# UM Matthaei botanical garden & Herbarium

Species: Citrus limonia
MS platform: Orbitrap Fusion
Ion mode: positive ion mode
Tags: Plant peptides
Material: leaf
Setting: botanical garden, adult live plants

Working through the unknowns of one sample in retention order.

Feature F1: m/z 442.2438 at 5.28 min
>50%:
274.128 [C12H20NO6+] 70.066 [C4H8N+]
15-50%:
442.243 [C22H36NO8+ precursor] 256.118 [C12H18NO5+] 130.086 [C6H12NO2+]
<15%:
187.060 [C8H11O5+] 151.112 [C10H15O+] 128.071 [C6H10NO2+] 127.039 [C6H7O3+] 109.029 [C6H5O2+]
Assignment: Tentative composition C22H36NO8+. (p = 0.51)

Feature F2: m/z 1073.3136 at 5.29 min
>50%:
329.065 [C17H13O7+] 317.065 [C16H13O7+] 127.039 [C6H7O3+]
15-50%:
479.133 271.081 [C12H15O7+] 187.060 [C8H11O5+] 163.039 [C9H7O3+] 145.050 [C6H9O4+] 109.029 [C6H5O2+] 103.039 [C4H7O3+]
Assignment: Ion C50H57O26+, likely [M+H]+ of C50H56O26; structure open. (p = 0.84)

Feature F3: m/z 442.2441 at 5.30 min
>50%:
274.128 [C12H20NO6+] 70.066 [C4H8N+]
15-50%:
442.243 [C22H36NO8+ precursor] 256.118 [C12H18NO5+] 130.086 [C6H12NO2+] 128.071 [C6H10NO2+]
<15%:
238.107 [C12H16NO4+] 187.060 [C8H11O5+] 127.039 [C6H7O3+] 109.029 [C6H5O2+]
Assignment: Tentative composition C22H36NO8+. (p = 0.51)

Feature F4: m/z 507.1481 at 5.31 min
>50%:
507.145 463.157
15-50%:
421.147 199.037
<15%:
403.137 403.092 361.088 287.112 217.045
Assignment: Mass differences fit C3H2O3 to 421.147.

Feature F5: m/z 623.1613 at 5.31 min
>50%:
317.065 [C16H13O7+]
15-50%:
127.039 [C6H7O3+]
<15%:
145.050 [C6H9O4+] 103.039 [C4H7O3+] 97.029 [C5H5O2+] 85.029 [C4H5O2+]
Assignment: [M+H]+ of C28H30O16; a weak lead is COc1cc(-c2oc3cc(O)cc(O)c3c(=O)c2OC2OC(COC(=O)CC(C)(O)CC(=O)O)C(O)C(O)C2O)ccc1O or something close to it. (p = 0.53).
Chance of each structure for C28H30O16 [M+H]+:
- COc1cc(-c2oc3cc(O)cc(O)c3c(=O)c2OC2OC(COC(=O)CC(C)(O)CC(=O)O)C(O)C(O)C2O)ccc1O: 0.19
- something else: 0.81

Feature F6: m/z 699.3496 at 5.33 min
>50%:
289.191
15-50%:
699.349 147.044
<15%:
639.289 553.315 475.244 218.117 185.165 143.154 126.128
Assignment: Low-mass fragments fit 143.154 C8H19N2+, 126.128 C8H16N+.

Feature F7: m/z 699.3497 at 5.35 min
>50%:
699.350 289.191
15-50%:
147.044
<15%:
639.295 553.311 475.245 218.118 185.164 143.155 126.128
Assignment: Low-mass fragments fit 143.155 C8H19N2+, 126.128 C8H16N+.

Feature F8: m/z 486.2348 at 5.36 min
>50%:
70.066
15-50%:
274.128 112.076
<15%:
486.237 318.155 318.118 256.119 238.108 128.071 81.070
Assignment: Low-mass fragments fit 128.071 C6H10NO2+, 112.076 C6H10NO+.

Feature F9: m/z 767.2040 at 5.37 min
>50%:
317.066 [C16H13O7+]
15-50%:
145.049 [C6H9O4+] 127.039 [C6H7O3+] 103.039 [C4H7O3+]
<15%:
325.107 [C19H17O5+] 271.081 [C12H15O7+] 187.061 [C8H11O5+] 109.029 [C6H5O2+] 97.029 [C5H5O2+] 85.029 [C4H5O2+]
Assignment: Ion C34H39O20+, likely [M+H]+ of C34H38O20; structure open. (p = 0.84).
Chance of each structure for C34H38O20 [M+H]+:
- COc1cc(-c2oc3cc(O)cc(O)c3c(=O)c2OC2OC(COC(=O)CC(C)(O)CC(=O)O)C(O)C(O)C2OC2OC(C)C(=O)C(O)C2O)ccc1O (in silico): 0.11
- something else: 0.89

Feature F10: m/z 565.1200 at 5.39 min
>50%:
317.066 [C16H13O7+]
15-50%:
127.039 [C6H7O3+]
<15%:
503.190 407.130 159.029 [C6H7O5+] 145.050 [C6H9O4+] 109.029 [C6H5O2+] 105.018 85.029 [C4H5O2+]
Assignment: [M+H]+ of C25H24O15; probably Isorhamnetin 3-(6''-malonylglucoside), COc1cc(-c2oc3cc(O)cc(O)c3c(=O)c2OC2OC(COC(=O)CC(=O)O)C(O)C(O)C2O)ccc1O or a near isomer. Likely class: Flavonoids. (p = 0.90).
Chance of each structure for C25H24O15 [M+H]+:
- Isorhamnetin 3-(6''-malonylglucoside), COc1cc(-c2oc3cc(O)cc(O)c3c(=O)c2OC2OC(COC(=O)CC(=O)O)C(O)C(O)C2O)ccc1O: 0.47
- something else: 0.53

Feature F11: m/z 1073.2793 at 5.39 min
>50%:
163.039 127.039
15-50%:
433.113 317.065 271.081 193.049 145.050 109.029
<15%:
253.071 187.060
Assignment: Low-mass fragments fit 145.050 C6H9O4+, 127.039 C6H7O3+, 109.029 C6H5O2+.

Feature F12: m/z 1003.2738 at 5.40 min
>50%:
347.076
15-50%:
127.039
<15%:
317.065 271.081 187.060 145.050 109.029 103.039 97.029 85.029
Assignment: Low-mass fragments fit 145.050 C6H9O4+, 127.039 C6H7O3+, 109.029 C6H5O2+, 103.039 C4H7O3+, 85.029 C4H5O2+.

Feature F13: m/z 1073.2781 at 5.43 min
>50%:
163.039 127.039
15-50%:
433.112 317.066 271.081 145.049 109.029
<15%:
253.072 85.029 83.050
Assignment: Low-mass fragments fit 127.039 C6H7O3+, 109.029 C6H5O2+.

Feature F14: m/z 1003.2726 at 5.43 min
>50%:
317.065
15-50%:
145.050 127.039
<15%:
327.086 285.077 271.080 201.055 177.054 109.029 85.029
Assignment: Low-mass fragments fit 145.050 C6H9O4+, 127.039 C6H7O3+, 109.029 C6H5O2+, 85.029 C4H5O2+.

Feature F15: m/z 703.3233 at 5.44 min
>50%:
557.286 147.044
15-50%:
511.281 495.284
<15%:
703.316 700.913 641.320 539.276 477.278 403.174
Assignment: Tentative formulas, best first: C40H51N2O5S2+ (score 0.51, explains 79%); C39H47N2O10+ (score 0.11, explains 71%). The first would be C40H50N2O5S2 as [M+H]+. If C40H51N2O5S2+: fragment formulas: 511.281 C30H43N2OS2+, 495.284 C33H39N2S+, 403.174 C26H27O2S+, 147.044 C9H7O2+.
